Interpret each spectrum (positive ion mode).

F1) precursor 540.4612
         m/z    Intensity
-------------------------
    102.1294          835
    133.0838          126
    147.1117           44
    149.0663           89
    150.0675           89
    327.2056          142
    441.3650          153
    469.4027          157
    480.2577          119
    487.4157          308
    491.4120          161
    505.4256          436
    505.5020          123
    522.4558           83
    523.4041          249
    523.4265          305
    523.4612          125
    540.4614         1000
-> Tentative composition C32H62NO5+. tR 241 s.

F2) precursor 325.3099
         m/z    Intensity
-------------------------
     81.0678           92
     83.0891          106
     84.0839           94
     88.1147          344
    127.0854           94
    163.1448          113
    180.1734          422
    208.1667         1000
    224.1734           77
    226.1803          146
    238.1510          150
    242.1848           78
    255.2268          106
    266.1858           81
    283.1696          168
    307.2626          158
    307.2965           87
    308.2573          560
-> The ion is C21H41O2+. This ion alone may not settle the call. tR 242 s.

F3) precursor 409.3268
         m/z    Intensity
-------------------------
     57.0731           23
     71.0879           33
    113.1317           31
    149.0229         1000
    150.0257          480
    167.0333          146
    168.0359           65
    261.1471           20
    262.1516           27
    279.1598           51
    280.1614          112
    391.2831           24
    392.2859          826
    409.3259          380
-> Tentative composition C23H46NaO4+. This ion alone may not settle the call. tR 243 s.

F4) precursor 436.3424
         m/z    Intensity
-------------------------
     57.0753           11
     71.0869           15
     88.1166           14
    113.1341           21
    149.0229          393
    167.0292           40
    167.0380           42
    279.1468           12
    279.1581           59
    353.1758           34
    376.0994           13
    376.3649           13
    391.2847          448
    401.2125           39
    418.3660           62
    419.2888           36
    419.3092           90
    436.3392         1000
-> Tentative composition C26H46NO4+. A better scan would help confirm this. Estimated probability 0.89. tR 245 s.
Fragment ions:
- 436.3392 C26H46NO4+ (precursor)
- 391.2847 C24H39O4+
- 279.1581 C16H23O4+
- 149.0229 C8H5O3+
Chance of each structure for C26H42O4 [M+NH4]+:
- Diisononyl phthalate, CC(C)CCCCCCOC(=O)c1ccccc1C(=O)OCCCCCCC(C)C (0.23)
- Octyl decyl phthalate, CCCCCCCCCCOC(=O)c1ccccc1C(=O)OCCCCCCCC (0.06)
- Dinonyl phthalate, CCCCCCCCCOC(=O)c1ccccc1C(=O)OCCCCCCCCC (0.06)
- 2-(15-methylheptadecoxycarbonyl)benzoic acid, CCC(C)CCCCCCCCCCCCCCOC(=O)c1ccccc1C(=O)O (0.03)
- 2-(2-methylheptadecan-4-yloxycarbonyl)benzoic acid, CCCCCCCCCCCCCC(CC(C)C)OC(=O)c1ccccc1C(=O)O (0.03)
- none of these (0.59)

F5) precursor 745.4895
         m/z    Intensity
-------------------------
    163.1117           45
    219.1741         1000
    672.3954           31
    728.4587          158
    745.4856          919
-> Tentatively CC(C)(C)c1cc(Cn2c(=O)n(Cc3cc(C(C)(C)C)c(O)c(C(C)(C)C)c3)c(=O)n(Cc3cc(C(C)(C)C)c(O)c(C(C)(C)C)c3)c2=O)ccc1O (C44H61N3O6, [M+NH4]+). Likely class: Benzene and substituted derivatives. Estimated probability 0.67. tR 248 s.
Fragment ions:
- 745.4856 C44H65N4O6+ (precursor)
- 219.1741 C15H23O+
- 163.1117 C11H15O+
Chance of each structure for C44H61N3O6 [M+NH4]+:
- CC(C)(C)c1cc(Cn2c(=O)n(Cc3cc(C(C)(C)C)c(O)c(C(C)(C)C)c3)c(=O)n(Cc3cc(C(C)(C)C)c(O)c(C(C)(C)C)c3)c2=O)ccc1O (0.67)
- none of these (0.33)

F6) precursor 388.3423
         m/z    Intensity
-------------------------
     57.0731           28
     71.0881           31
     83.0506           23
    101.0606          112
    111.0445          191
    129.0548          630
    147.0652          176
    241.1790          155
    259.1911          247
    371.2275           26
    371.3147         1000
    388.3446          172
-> Likely Di(2-ethylhexyl) adipate, CCCCC(CC)COC(=O)CCCCC(=O)OCC(CC)CCCC (C22H42O4, [M+NH4]+). Likely class: Fatty Acyls. Estimated probability 0.85. tR 250 s.
Fragment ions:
- 388.3446 C22H46NO4+ (precursor)
- 371.3147 C22H43O4+
- 259.1911 C14H27O4+ from *OC(=O)CCCCC(=O)OCC(CC)CCCC
- 147.0652 C6H11O4+
- 129.0548 C6H9O3+
- 111.0445 C6H7O2+
- 101.0606 C5H9O2+
Chance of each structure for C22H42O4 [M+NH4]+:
- Di(2-ethylhexyl) adipate, CCCCC(CC)COC(=O)CCCCC(=O)OCC(CC)CCCC (0.85)
- Dioctyl adipate, CCCCCCCCOC(=O)CCCCC(=O)OCCCCCCCC (0.07)
- none of these (0.08)

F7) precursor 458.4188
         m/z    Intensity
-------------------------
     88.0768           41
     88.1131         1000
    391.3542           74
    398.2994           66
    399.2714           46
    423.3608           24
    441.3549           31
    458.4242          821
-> Tentative formulas, best first: C27H56NO4+ (46% of fragment height). Assuming C27H56NO4+: assigned ions: 88.1131 C5H14N+, 88.0768 C4H10NO+. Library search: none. tR 250 s.

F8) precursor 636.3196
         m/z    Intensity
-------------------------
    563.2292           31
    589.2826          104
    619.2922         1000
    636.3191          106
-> Tentative formulas, best first: C39H46ClF3NO+ (100% of fragment height). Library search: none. tR 255 s.

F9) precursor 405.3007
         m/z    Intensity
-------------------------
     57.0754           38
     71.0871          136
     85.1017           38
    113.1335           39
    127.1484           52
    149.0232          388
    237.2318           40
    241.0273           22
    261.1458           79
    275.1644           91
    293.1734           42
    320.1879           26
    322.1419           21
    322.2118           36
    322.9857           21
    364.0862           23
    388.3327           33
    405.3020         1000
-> By mass alone: 127.1484 C9H19+, 113.1335 C8H17+, 85.1017 C6H13+. No formula scored well. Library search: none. tR 260 s.

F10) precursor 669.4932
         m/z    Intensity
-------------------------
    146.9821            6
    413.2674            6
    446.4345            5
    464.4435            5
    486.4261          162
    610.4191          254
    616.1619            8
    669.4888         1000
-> Neutral losses: C3H9N to 610.4191. Tentative formulas, best first: C35H71N2NaO6P+ (93% of fragment height). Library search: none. tR 266 s.

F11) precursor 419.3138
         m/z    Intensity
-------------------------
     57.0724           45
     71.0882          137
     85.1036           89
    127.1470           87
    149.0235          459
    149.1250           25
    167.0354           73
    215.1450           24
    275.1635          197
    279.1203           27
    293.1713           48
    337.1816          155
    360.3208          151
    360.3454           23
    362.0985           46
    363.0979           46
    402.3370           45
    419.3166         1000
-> C26H43O4+; most likely C26H42O4 as [M+H]+. No structure assigned. tR 270 s.

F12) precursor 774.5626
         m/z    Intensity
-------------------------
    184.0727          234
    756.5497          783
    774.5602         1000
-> Probably PC 34:2;O, C42H80NO9P, as [M+H]+. Estimated probability 0.75. tR 271 s.
Fragment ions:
- 774.5602 C42H81NO9P+ (precursor)
- 756.5497 C42H79NO8P+
- 184.0727 C5H15NO4P+

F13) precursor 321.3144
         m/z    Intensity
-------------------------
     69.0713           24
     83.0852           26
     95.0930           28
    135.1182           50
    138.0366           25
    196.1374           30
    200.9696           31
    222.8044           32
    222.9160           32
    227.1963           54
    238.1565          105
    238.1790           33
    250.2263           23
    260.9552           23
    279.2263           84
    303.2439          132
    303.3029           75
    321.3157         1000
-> Tentative composition C22H41O+. tR 272 s.

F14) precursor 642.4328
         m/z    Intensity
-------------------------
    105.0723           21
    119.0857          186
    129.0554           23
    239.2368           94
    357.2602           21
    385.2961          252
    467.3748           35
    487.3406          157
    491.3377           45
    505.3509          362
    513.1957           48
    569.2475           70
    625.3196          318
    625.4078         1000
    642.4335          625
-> Neutral losses: NH3 to 625.4078. By mass alone: 119.0857 C9H11+. No formula scored well. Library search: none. tR 276 s.

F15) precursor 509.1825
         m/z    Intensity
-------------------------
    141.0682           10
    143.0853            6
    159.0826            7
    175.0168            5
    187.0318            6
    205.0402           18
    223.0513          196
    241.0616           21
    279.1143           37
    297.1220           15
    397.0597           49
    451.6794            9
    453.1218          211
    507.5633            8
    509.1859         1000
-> Reads as metal adduct ion. Estimated probability 0.66. tR 280 s.

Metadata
Organism or sample type: Homo sapiens
Run details: clinical group: control (non-SIDS death); material: postmortem serum; method: positive mode
Title: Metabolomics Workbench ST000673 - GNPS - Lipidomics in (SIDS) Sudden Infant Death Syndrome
Keywords: Metabolomics Workbench, ST000673, MS analysis
